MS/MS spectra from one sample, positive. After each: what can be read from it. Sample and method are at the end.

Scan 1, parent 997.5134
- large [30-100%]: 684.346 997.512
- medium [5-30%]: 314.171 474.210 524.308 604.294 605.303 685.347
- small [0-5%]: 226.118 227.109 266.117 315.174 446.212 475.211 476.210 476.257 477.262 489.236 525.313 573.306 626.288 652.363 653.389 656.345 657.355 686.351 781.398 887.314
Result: Ion formula probably C46H69N12O13+. Confidence 0.58. tR 173 s.
Peak assignments: m/z 266.117 C17H16NO2+ | m/z 314.171 C14H24N3O5+ | m/z 997.512 C46H69N12O13+ (precursor)

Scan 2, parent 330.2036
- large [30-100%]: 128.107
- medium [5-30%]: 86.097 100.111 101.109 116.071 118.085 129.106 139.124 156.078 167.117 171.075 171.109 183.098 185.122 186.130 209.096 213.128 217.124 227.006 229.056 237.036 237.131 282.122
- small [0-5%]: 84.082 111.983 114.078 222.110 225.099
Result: Ion formula probably C15H28N3O5+. Confidence 0.84. tR 173 s.
Peak assignments: m/z 86.097 C5H12N+ | m/z 116.071 C5H10NO2+ | m/z 118.085 C5H12NO2+ | m/z 128.107 C7H14NO+ | m/z 139.124 C8H15N2+ | m/z 183.098 C5H15N2O5+

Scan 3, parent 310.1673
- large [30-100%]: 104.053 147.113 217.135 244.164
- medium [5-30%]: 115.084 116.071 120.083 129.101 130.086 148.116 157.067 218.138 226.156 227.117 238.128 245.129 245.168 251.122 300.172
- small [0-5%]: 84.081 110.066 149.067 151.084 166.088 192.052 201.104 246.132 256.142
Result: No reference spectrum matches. Formula: undetermined. Low-mass fragments fit 130.086 C6H12NO2+, 116.071 C5H10NO2+. tR 173 s.

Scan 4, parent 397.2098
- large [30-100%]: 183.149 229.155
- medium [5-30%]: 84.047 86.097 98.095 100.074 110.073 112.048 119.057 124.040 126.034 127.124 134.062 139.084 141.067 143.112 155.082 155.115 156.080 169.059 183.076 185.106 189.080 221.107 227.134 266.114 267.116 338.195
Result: Ion formula probably C18H29N4O6+. Confidence 0.69. tR 174 s.
Peak assignments: m/z 86.097 C5H12N+ | m/z 124.040 C6H6NO2+ | m/z 127.124 C7H15N2+ | m/z 141.067 C6H9N2O2+ | m/z 155.082 C7H11N2O2+ | m/z 156.080 C11H10N+ | m/z 183.076 C8H11N2O3+ | m/z 183.149 C10H19N2O+ | m/z 221.107 C15H13N2+ | m/z 229.155 C11H21N2O3+ | m/z 266.114 C12H16N3O4+

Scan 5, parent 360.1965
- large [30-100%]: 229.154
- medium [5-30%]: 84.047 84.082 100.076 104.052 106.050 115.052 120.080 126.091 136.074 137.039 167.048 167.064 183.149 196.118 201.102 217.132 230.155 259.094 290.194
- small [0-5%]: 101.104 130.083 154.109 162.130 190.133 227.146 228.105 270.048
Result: Ion formula probably C16H30N3O4S+. Confidence 0.58. tR 174 s.
Peak assignments: m/z 100.076 C5H10NO+ | m/z 106.050 C3H8NO3+ | m/z 120.080 C8H10N+ | m/z 126.091 C7H12NO+ | m/z 167.048 C4H11N2O3S+ | m/z 167.064 C8H11N2S+ | m/z 183.149 C10H19N2O+ | m/z 190.133 C11H16N3+ | m/z 227.146 C13H23OS+ | m/z 228.105 C11H18NO2S+ | m/z 229.154 C11H21N2O3+
Possible structures for C16H29N3O4S [M+H]+ (probability): Met-Pro-Ile, CCC(C)C(NC(=O)C1CCCN1C(=O)C(N)CCSC)C(=O)O: 0.22 | CSCCC(N)C(=O)N1CCC(C(=O)NC(C(=O)O)C(C)C)CC1: 0.16 | Met-Pro-Leu, CSCCC(N)C(=O)N1CCCC1C(=O)NC(CC(C)C)C(=O)O: 0.06 | Met-Ile-Pro, CCC(C)C(NC(=O)C(N)CCSC)C(=O)N1CCCC1C(=O)O: 0.04 | none of these: 0.52

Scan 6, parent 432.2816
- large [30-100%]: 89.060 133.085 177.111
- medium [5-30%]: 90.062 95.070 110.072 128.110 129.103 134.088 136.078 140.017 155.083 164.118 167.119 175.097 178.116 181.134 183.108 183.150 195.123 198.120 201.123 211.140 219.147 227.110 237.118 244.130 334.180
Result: Ion formula probably C18H42NO10+. Confidence 0.53. tR 175 s.
Peak assignments: m/z 89.060 C4H9O2+ | m/z 133.085 C6H13O3+ | m/z 175.097 C8H15O4+ | m/z 195.123 C8H19O5+

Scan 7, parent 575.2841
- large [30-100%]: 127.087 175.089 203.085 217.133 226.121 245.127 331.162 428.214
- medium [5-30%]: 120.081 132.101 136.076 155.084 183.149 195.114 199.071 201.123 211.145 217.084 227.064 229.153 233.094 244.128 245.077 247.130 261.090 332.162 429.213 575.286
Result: Ion C27H39N6O8+, likely [M+H]+ of C27H38N6O8; structure open. Confidence 0.88. tR 176 s.
Peak assignments: m/z 120.081 C8H10N+ | m/z 127.087 C6H11N2O+ | m/z 136.076 C8H10NO+ | m/z 183.149 C10H19N2O+ | m/z 199.071 C8H11N2O4+ | m/z 201.123 C9H17N2O3+ | m/z 203.085 C16H11+ | m/z 211.145 C11H19N2O2+ | m/z 217.084 C9H9N6O+ | m/z 217.133 C13H17N2O+ | m/z 244.128 C8H16N6O3+• | m/z 245.077 C9H13N2O6+ | m/z 245.127 C12H15N5O+• | m/z 247.130 C11H15N6O+ | m/z 261.090 C16H11N3O+• | m/z 331.162 C13H23N4O6+ | m/z 428.214 C18H30N5O7+ | m/z 429.213 C22H29N4O5+ | m/z 575.286 C27H39N6O8+ (precursor)
Possible structures for C27H38N6O8 [M+H]+ (probability): CC(NC(=O)CNC(=O)C1CCCN1C(=O)C1CCCN1C(=O)C(N)Cc1ccccc1)C(=O)NC(CO)C(=O)O (in silico): 0.14 | NC(=O)CCC(NC(=O)C1CCCN1C(=O)C1CCCN1C(=O)C(N)Cc1ccccc1)C(=O)NC(CO)C(=O)O: 0.07 | none of these: 0.79

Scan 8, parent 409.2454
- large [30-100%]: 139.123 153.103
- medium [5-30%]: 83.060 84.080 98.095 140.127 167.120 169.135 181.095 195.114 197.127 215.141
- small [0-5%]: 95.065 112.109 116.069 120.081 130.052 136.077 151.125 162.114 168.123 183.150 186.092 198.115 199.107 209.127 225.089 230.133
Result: Ion formula probably C20H33N4O5+. The call may need more than this one scan. Confidence 0.62. tR 176 s.
Peak assignments: m/z 83.060 C4H7N2+ | m/z 84.080 C5H10N+ | m/z 136.077 C8H10NO+ | m/z 139.123 C8H15N2+ | m/z 169.135 C9H17N2O+ | m/z 183.150 C10H19N2O+ | m/z 186.092 C12H12NO+ | m/z 195.114 C10H15N2O2+ | m/z 199.107 C9H15N2O3+
Possible structures for C20H32N4O5 [M+H]+ (probability): Lys-Val-Tyr, CC(C)C(NC(=O)C(N)CCCCN)C(=O)NC(Cc1ccc(O)cc1)C(=O)O: 0.36 | none of these: 0.64

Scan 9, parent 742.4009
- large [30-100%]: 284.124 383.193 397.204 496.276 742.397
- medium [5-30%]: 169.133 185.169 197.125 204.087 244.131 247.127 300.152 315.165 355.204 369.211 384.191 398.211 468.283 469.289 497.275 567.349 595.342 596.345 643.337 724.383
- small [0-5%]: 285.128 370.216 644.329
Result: [M+H]+ of C33H55N7O12; a weak lead is CCC(C)C(NC(=O)C(CCC(=O)O)NC(=O)CNC(=O)C1CCCN1C(=O)C(N)C(C)C)C(=O)NC(C(=O)NC(CCC(=O)O)C(=O)O)C(C)C or something close to it. Confidence 0.61. tR 177 s.
Peak assignments: m/z 169.133 C9H17N2O+ | m/z 197.125 C5H17N4O4+ | m/z 204.087 C8H14NO5+ | m/z 244.131 C11H14N7+ | m/z 284.124 C12H18N3O5+ | m/z 300.152 C8H22N5O7+ | m/z 315.165 C12H27O9+ | m/z 355.204 C24H25N3+• | m/z 384.191 C21H26N3O4+ | m/z 398.211 C27H28NO2+ | m/z 468.283 C22H38N5O6+ | m/z 497.275 C26H41O9+ | m/z 644.329 C32H46N5O9+ | m/z 742.397 C33H56N7O12+ (precursor)
Possible structures for C33H55N7O12 [M+H]+ (probability): CCC(C)C(NC(=O)C(CCC(=O)O)NC(=O)CNC(=O)C1CCCN1C(=O)C(N)C(C)C)C(=O)NC(C(=O)NC(CCC(=O)O)C(=O)O)C(C)C: 0.61 | CC(C)CC(NC(=O)C(CCC(=O)O)NC(=O)CNC(=O)C1CCCN1C(=O)C(N)C(C)C)C(=O)NC(C(=O)NC(CCC(=O)O)C(=O)O)C(C)C (in silico): 0.03 | none of these: 0.36

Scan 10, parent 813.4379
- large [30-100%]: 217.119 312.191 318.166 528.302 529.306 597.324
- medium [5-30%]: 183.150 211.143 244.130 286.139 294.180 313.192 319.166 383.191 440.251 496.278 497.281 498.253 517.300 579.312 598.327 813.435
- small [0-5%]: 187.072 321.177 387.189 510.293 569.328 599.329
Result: Ion C36H61N8O13+, likely [M+H]+ of C36H60N8O13; structure open. Confidence 0.81. tR 178 s.
Peak assignments: m/z 183.150 C10H19N2O+ | m/z 211.143 C9H17N5O+• | m/z 217.119 C9H17N2O4+ | m/z 286.139 C12H20N3O5+ | m/z 312.191 C15H26N3O4+ | m/z 318.166 C13H24N3O6+ | m/z 440.251 C20H34N5O6+ | m/z 813.435 C36H61N8O13+ (precursor)

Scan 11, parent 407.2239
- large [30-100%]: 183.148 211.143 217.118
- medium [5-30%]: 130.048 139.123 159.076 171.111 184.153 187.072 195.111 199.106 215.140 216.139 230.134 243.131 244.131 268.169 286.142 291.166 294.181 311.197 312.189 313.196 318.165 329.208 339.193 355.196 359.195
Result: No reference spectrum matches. Formula: undetermined. Low-mass fragments fit 159.076 C6H11N2O3+, 139.123 C8H15N2+. tR 178 s.

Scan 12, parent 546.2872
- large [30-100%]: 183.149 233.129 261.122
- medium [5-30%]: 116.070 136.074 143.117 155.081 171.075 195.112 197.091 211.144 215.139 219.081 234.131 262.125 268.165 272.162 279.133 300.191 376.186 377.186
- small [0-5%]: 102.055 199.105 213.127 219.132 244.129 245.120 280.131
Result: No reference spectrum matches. Formula: undetermined. Low-mass fragments fit 155.081 C7H11N2O2+, 116.070 C5H10NO2+. tR 179 s.

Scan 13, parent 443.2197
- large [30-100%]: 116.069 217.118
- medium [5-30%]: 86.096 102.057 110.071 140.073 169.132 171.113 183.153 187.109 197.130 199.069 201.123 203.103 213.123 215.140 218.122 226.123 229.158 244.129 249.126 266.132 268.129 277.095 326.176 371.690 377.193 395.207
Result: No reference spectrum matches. Formula: undetermined. Low-mass fragments fit 171.113 C8H15N2O2+, 110.071 C5H8N3+, 86.096 C5H12N+. Commonly read as 110.071 (histidine immonium), though other structures fit. tR 180 s.

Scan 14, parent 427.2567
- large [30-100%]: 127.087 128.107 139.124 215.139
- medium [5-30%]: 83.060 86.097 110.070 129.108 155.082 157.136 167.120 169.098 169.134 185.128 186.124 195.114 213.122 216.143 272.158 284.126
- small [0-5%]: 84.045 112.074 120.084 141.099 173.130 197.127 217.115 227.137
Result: Ion C20H35N4O6+, likely [M+H]+ of C20H34N4O6; structure open. A better scan would help confirm this. Confidence 0.76. tR 181 s.
Peak assignments: m/z 83.060 C4H7N2+ | m/z 86.097 C5H12N+ | m/z 127.087 C6H11N2O+ | m/z 128.107 C7H14NO+ | m/z 139.124 C8H15N2+ | m/z 155.082 C7H11N2O2+ | m/z 169.098 C8H13N2O2+ | m/z 169.134 C9H17N2O+ | m/z 185.128 C9H17N2O2+ | m/z 186.124 C8H16N3O2+ | m/z 215.139 C10H19N2O3+ | m/z 284.126 C14H20O6+•

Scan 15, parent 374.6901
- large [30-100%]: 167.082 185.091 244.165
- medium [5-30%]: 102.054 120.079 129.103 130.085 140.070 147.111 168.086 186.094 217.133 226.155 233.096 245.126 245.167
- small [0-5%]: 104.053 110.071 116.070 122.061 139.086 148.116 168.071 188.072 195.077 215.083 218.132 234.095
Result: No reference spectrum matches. Formula: undetermined. Low-mass fragments fit 167.082 C8H11N2O2+, 129.103 C6H13N2O+. tR 181 s.

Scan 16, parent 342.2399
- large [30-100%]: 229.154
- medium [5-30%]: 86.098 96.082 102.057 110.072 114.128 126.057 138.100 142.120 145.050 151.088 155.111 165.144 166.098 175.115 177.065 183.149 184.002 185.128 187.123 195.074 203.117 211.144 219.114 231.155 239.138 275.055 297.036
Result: [M+H]+ of C17H31N3O4; a weak lead is diprotin A, CCC(C)C(N)C(=O)N1CCCC1C(=O)NC(C(=O)O)C(C)CC or something close to it. Confidence 0.61. tR 181 s.
Peak assignments: m/z 110.072 C5H8N3+ | m/z 114.128 C7H16N+ | m/z 145.050 C6H9O4+ | m/z 166.098 C8H12N3O+ | m/z 183.149 C10H19N2O+ | m/z 185.128 C9H17N2O2+ | m/z 187.123 C12H15N2+ | m/z 211.144 C11H19N2O2+ | m/z 229.154 C11H21N2O3+
Possible structures for C17H31N3O4 [M+H]+ (probability): diprotin A, CCC(C)C(N)C(=O)N1CCCC1C(=O)NC(C(=O)O)C(C)CC: 0.44 | Leu-Pro-Ile, CCC(C)C(NC(=O)C1CCCN1C(=O)C(N)CC(C)C)C(=O)O: 0.06 | CCC(C)C(N)C(=O)N1CCC(C(=O)NC(C(=O)O)C(C)C)CC1: 0.05 | Ile-Pro-Leu, CCC(C)C(N)C(=O)N1CCCC1C(=O)NC(CC(C)C)C(=O)O: 0.05 | none of these: 0.40

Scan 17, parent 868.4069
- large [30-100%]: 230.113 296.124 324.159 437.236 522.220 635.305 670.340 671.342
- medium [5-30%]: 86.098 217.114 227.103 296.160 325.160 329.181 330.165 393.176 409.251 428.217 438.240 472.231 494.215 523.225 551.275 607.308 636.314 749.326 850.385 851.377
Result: Ion formula probably C37H58N9O15+. Confidence 0.79. tR 181 s.
Peak assignments: m/z 230.113 C7H14N6O3+• | m/z 296.124 C13H18N3O5+ | m/z 296.160 C14H22N3O4+ | m/z 324.159 C20H22NO3+ | m/z 409.251 C14H33N8O6+ | m/z 437.236 C16H33N6O8+ | m/z 636.314 C31H46N3O11+ | m/z 671.342 C33H47N6O9+ | m/z 851.377 C37H55N8O15+

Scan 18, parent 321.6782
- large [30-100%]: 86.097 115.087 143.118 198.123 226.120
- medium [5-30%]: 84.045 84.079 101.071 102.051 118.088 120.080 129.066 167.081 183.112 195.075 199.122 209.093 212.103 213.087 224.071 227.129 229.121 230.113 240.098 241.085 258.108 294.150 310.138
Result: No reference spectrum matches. Formula: undetermined. Low-mass fragments fit 101.071 C4H9N2O+, 86.097 C5H12N+. Commonly read as 86.097 (leucine or isoleucine immonium), though other structures fit. tR 182 s.

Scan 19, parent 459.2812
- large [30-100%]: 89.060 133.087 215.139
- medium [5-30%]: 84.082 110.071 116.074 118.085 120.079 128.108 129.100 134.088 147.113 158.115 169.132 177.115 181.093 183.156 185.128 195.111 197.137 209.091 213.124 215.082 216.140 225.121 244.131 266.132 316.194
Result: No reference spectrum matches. Formula: undetermined. Low-mass fragments fit 147.113 C6H15N2O2+, 110.071 C5H8N3+. Commonly read as 110.071 (histidine immonium), though other structures fit. tR 183 s.

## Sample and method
Mass spectrometer: maXis
Sample metadata: time: 3 h; setting: bioreactor; treatment: Glycocholic acid
Study: Bile Acid Bioreactor Samples
MassIVE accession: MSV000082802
